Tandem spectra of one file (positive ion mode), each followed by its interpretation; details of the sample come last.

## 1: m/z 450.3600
Medium: 60.0448 109.1024 416.3330 135.1186 107.0868 147.1188 355.2692 215.1823 121.1028 161.1347 145.1032 169.0275 399.3305 175.1506 218.1568 450.3663 67.0548 [C5H7+] 133.1022 271.2078 123.1177 [C9H15+] 105.0710 213.1659 119.0869 159.1186 97.1020 [C7H13+] 85.0243 447.3530 59.0611
Strong: 415.3217 [C27H43O3+ loss of H2O + NH3] 398.3131 81.0700 [C6H9+] 85.0284 [C4H5O2+] 95.0855 [C7H11+] 379.3001 [C27H39O+ loss of H9NO3]
Very strong: 357.2782 [C24H37O2+ loss of C3H11NO2] 397.3098 [C27H41O2+ loss of 2 H2O + NH3]
Call: Tentative composition C27H48NO4+. A better scan would help confirm this. Estimated probability 0.60. Retention time: 5.4 min.

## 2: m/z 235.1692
Weak: 180.1102 95.0856 [C7H11+] 109.1012 [C8H13+] 121.1026 123.0454 81.0705 [C6H9+] 107.0866 217.1620 135.1186 69.0705 [C5H9+] 189.1660
Medium: 179.1066 [C11H15O2+ (piece *c1cc(C=O)cc(C(C)(C)C)c1O)] 57.0703 [C4H9+ (piece *C(C)(C)C)]
Very strong: 235.1690 [C15H23O2+ (precursor)]
Call: Likely 3,5-Ditert-butyl-4-hydroxybenzaldehyde, CC(C)(C)c1cc(C=O)cc(C(C)(C)C)c1O (C15H22O2, [M+H]+). Estimated probability 0.85. Retention time: 5.3 min.
Chance of each structure for C15H22O2 [M+H]+: 3,5-Ditert-butyl-4-hydroxybenzaldehyde, CC(C)(C)c1cc(C=O)cc(C(C)(C)C)c1O 85%; 3,5-Di-tert-butylsalicylaldehyde, CC(C)(C)c1cc(C=O)c(O)c(C(C)(C)C)c1 6%; something else 9%

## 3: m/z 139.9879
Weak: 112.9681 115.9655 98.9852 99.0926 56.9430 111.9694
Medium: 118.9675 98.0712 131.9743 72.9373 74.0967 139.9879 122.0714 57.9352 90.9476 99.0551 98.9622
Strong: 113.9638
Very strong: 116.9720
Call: Likely inorganic or metal-containing ion. A better scan would help confirm this. Estimated probability 0.71. Retention time: 5.4 min.

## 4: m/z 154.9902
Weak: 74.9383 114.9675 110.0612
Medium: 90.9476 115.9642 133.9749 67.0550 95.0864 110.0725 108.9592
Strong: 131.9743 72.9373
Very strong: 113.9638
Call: Likely inorganic or metal-containing ion. Estimated probability 0.80. Retention time: 5.4 min.

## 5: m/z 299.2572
Medium: 119.0857 [C9H11+] 71.0857 [C5H11+] 93.0698 [C7H9+] 171.1164 175.1477 163.1484 [C12H19+] 254.2026 105.0699 [C8H9+] 211.1483
Strong: 123.1168 [C9H15+] 147.1168 [C11H15+] 173.1324 121.1011 [C9H13+] 111.1168 [C8H15+] 135.1168 [C10H15+] 57.0703 [C4H9+] 107.0854 [C8H11+] 159.1168 [C12H15+] 145.1012 [C11H13+] 55.0547 [C4H7+] 161.1320 [C12H17+] 149.1343 67.0545 [C5H7+] 199.1483 245.2260 [C18H29+ loss of 3 H2O] 131.0872 263.2405
Very strong: 255.2102 69.0701 [C5H9+] 97.1011 [C7H13+] 109.1012 [C8H13+] 133.1012 [C10H13+] 95.0854 [C7H11+] 83.0856 [C6H11+] 81.0699 [C6H9+] 253.1943
Call: Composition C18H35O3+; not identified further. Estimated probability 1.00. Retention time: 5.4 min.

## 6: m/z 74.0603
Weak: 57.0456
Medium: 57.0340 [C3H5O+ loss of NH3] 58.0291 [C2H4NO+ loss of CH4]
Strong: 56.0499 [C3H6N+ loss of H2O]
Very strong: 74.0602 [C3H8NO+ (precursor)]
Call: C3H8NO+; most likely C3H7NO as [M+H]+. No structure assigned. Estimated probability 0.96. Retention time: 5.4 min.
Chance of each structure for C3H7NO [M+H]+: Aminoacetone, CC(=O)CN 42%; Acetone oxime, CC(C)=NO 6%; N-Methylacetamide, CNC(C)=O 3%; 3-Aminopropanal, NCCC=O 3%; something else 46%

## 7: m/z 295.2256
Medium: 161.1323 [C12H17+] 121.1012 [C9H13+] 133.1013 [C10H13+] 105.0699 [C8H9+] 147.1169 [C11H15+] 81.0336 [C5H5O+] 149.1325 [C11H17+] 119.0856 [C9H11+] 83.0855 [C6H11+] 97.1011 [C7H13+] 91.0540 [C7H7+] 55.0546 [C4H7+] 125.0961 [C8H13O+] 83.0492 [C5H7O+] 231.2105 [C17H27+ loss of CH2O2 + H2O] 57.0703 [C4H9+] 165.1274 [C11H17O+] 241.1946 [C18H25+ loss of 3 H2O] 259.2048 [C18H27O+ loss of 2 H2O] 123.1168 [C9H15+]
Strong: 151.1117 [C10H15O+] 93.0698 [C7H9+] 81.0699 [C6H9+] 71.0857 [C5H11+] 67.0545 [C5H7+] 95.0854 [C7H11+] 107.0855 [C8H11+] 69.0701 [C5H9+] 179.1431 [C12H19O+] 99.0803 [C6H11O+] 278.2187 135.1169 [C10H15+] 95.0491 [C6H7O+] 109.1012 [C8H13+] 79.0543 [C6H7+]
Very strong: 277.2154 [C18H29O2+ loss of H2O]
Call: C18H31O3+; most likely C18H30O3 as [M+H]+. No structure assigned. Estimated probability 0.99. Retention time: 5.4 min.

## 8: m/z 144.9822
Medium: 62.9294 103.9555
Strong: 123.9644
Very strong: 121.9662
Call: Likely inorganic or metal-containing ion. Estimated probability 0.80. Retention time: 5.3 min.

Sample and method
Species: Mus musculus
MS platform: Q-Exactive
Preparation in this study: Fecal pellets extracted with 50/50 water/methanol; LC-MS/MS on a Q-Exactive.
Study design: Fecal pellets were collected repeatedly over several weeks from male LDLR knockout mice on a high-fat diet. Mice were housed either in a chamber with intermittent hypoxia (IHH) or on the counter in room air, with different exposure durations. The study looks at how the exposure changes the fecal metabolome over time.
This injection: latitude and longitude as deposited: 32.84 N, 117.26 W; medium: high-fat diet; cage: 2; material: feces; treatment: intermittent hypoxia (IHH); genotype: LDLR knockout; extract: 50/50 water/methanol; dose: 8 weeks; setting: In chamber; time: collection 9
Dataset: Mouse Fecal Metabolites
